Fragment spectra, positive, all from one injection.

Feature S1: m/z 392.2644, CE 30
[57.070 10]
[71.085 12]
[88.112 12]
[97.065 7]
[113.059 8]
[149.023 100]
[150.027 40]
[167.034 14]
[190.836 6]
Low-mass fragments fit 113.059 C6H9O2+, 97.065 C6H9O+, 88.112 C5H14N+, 71.085 C5H11+, 57.070 C4H9+. Formula: undetermined. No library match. The spectrum may be mixed. tR 11.7 min.

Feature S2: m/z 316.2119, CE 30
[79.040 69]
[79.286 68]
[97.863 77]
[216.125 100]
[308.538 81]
Ion formula probably C16H30NO5+. This scan alone may not settle the call. Much of the strong signal is not assigned to this ion. The spectrum may be mixed. tR 11.7 min.

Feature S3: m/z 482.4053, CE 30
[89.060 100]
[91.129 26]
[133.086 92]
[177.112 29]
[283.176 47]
[M+NH4]+ of C25H52O7; a weak lead is CCCCCCCCCCCCCOCCOCCOCCOCCOCCOCCO or something close to it. Class: Organooxygen compounds. tR 11.7 min.
Peaks: m/z 283.176 C12H27O7+
Structure candidates for C25H52O7 [M+NH4]+, most likely first: CCCCCCCCCCCCCOCCOCCOCCOCCOCCOCCO (0.45) | not listed (0.55)

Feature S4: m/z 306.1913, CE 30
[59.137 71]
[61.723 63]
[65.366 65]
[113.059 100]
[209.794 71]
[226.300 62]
Ion formula probably C14H28NO6+. This scan alone may not settle the call. Much of the strong signal is not assigned to this ion. tR 11.7 min.

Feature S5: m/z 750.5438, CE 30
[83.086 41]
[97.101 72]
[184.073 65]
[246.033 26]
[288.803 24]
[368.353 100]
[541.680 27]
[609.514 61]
Ion formula probably C43H77NO7P+. tR 11.7 min.
Peaks: m/z 83.086 C6H11+ | m/z 97.101 C7H13+ | m/z 184.073 C5H15NO4P+

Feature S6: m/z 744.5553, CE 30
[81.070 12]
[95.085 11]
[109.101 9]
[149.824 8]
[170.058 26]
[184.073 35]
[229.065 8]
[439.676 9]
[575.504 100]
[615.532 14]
Likely formula C41H78NO8P ([M+H]+, ion C41H79NO8P+). Class: Glycerophospholipids. tR 11.7 min.
Peaks: m/z 81.070 C6H9+ | m/z 95.085 C7H11+ | m/z 109.101 C8H13+ | m/z 170.058 C4H13NO4P+ | m/z 184.073 C5H15NO4P+ | m/z 575.504 C37H67O4+
Structure candidates for C41H78NO8P [M+H]+, most likely first: CCCCCC=CCC=CCCCCCCCC(=O)OC(COC(=O)CCCCCCCCCCCCCCC)COP(=O)(O)OCCN(C)C (0.19) | CCCCCC=CCC=CCCCCCCCC(=O)OCC(COP(=O)(O)OCCN(C)C)OC(=O)CCCCCCCCCCCCCCC (0.18) | CCCCC=CCCCCCCCC(=O)OCC(COP(=O)(O)OCCN(C)C)OC(=O)CCCCCCCCCC=CCCCCCCCC (0.05) | not listed (0.58)

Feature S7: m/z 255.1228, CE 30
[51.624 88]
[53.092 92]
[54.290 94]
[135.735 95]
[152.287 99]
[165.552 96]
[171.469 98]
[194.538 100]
Ion formula probably C13H19O5+. Another ion of the same compound would help confirm this. Much of the strong signal is not assigned to this ion. The spectrum may be mixed. tR 11.7 min.

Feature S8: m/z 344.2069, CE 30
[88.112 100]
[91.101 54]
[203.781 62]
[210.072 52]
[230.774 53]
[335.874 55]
Ion formula probably C17H30NO6+. Another ion of the same compound would help confirm this. Much of the strong signal is not assigned to this ion. tR 11.7 min.

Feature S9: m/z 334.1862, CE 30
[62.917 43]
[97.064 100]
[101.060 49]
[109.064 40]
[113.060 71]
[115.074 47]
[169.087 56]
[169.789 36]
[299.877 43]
Likely formula C15H24O7 ([M+NH4]+, ion C15H28NO7+). tR 11.7 min.
Peaks: m/z 97.064 C6H9O+ | m/z 101.060 C5H9O2+ | m/z 109.064 C7H9O+ | m/z 113.060 C6H9O2+ | m/z 115.074 C6H11O2+

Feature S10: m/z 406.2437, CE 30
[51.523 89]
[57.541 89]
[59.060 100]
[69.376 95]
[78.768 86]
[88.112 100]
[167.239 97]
Ion formula probably C19H36NO8+. This scan alone may not settle the call. Much of the strong signal is not assigned to this ion. tR 11.7 min.

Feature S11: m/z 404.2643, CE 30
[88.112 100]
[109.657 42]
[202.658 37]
Ion formula probably C20H38NO7+. Another ion of the same compound would help confirm this. tR 11.7 min.
Peaks: m/z 88.112 C5H14N+

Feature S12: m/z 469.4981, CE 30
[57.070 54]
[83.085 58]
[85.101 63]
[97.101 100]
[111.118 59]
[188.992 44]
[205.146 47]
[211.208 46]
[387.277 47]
Ion formula probably C31H65O2+. tR 11.7 min.
Peaks: m/z 57.070 C4H9+ | m/z 83.085 C6H11+ | m/z 85.101 C6H13+ | m/z 97.101 C7H13+
Structure candidates for C31H64O2 [M+H]+, most likely first: hentriacontane-2,6-diol, CCCCCCCCCCCCCCCCCCCCCCCCCC(O)CCCC(C)O (0.16) | 6,8-Hentriacontanediol, CCCCCCCCCCCCCCCCCCCCCCCC(O)CC(O)CCCCC (0.08) | hentriacontane-1,16-diol, CCCCCCCCCCCCCCCC(O)CCCCCCCCCCCCCCCO (0.07) | hentriacontane-1,1-diol, CCCCCCCCCCCCCCCCCCCCCCCCCCCCCCC(O)O (0.04) | CCCCCCCCCCCCCCCCC(O)CCCCCCC(O)CCCCCCC (0.03) | not listed (0.62)

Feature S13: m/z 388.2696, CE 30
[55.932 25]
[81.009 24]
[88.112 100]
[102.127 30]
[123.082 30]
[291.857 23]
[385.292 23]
Ion formula probably C20H38NO6+. Another ion of the same compound would help confirm this. The spectrum may be mixed. tR 11.7 min.
Peaks: m/z 88.112 C5H14N+ | m/z 102.127 C6H16N+

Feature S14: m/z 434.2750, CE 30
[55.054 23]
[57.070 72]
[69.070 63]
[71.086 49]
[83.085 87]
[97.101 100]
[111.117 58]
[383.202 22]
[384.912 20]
Tentative formulas, best first: C21H40NO8+ (score 0.92, explains 86%). The first would be C21H36O8 as [M+NH4]+. Under C21H40NO8+: main product ions: 111.117 C8H15+, 97.101 C7H13+, 83.085 C6H11+, 71.086 C5H11+, 69.070 C5H9+, 57.070 C4H9+, 55.054 C4H7+. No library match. The spectrum may be mixed. tR 11.7 min.

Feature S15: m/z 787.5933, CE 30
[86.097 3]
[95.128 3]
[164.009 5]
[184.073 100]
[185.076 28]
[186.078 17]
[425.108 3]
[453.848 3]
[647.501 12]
Ion formula probably C43H84N2O8P+. Another ion of the same compound would help confirm this. tR 11.7 min.
Peaks: m/z 184.073 C5H15NO4P+ | m/z 647.501 C36H72O7P+

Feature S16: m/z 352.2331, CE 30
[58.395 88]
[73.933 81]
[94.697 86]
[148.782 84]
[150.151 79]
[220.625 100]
Ion formula probably C16H34NO7+. Another ion of the same compound would help confirm this. Much of the strong signal is not assigned to this ion. tR 11.7 min.

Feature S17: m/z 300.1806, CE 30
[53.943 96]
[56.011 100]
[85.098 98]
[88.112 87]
Ion formula probably C15H26NO5+. This scan alone may not settle the call. Much of the strong signal is not assigned to this ion. tR 11.7 min.

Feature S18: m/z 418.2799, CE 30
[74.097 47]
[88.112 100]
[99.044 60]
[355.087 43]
Ion formula probably C21H40NO7+. The spectrum may be mixed. tR 11.7 min.
Peaks: m/z 74.097 C4H12N+ | m/z 88.112 C5H14N+ | m/z 99.044 C5H7O2+

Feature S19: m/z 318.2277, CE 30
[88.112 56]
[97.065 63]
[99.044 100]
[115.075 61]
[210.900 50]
Ion formula probably C16H32NO5+. The spectrum may be mixed. tR 11.7 min.
Peaks: m/z 88.112 C5H14N+ | m/z 97.065 C6H9O+ | m/z 99.044 C5H7O2+ | m/z 115.075 C6H11O2+

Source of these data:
Sample origin: Caenorhabditis elegans
MS platform: Thermo Orbitrap ID-X Tribrid
Genotype: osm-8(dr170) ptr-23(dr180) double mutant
Method: positive mode lipidomics, C18
Material: whole worms (day 1 adults)
Medium: NGM plates with OP50, 51 mM NaCl
Time: day 1 adult
Run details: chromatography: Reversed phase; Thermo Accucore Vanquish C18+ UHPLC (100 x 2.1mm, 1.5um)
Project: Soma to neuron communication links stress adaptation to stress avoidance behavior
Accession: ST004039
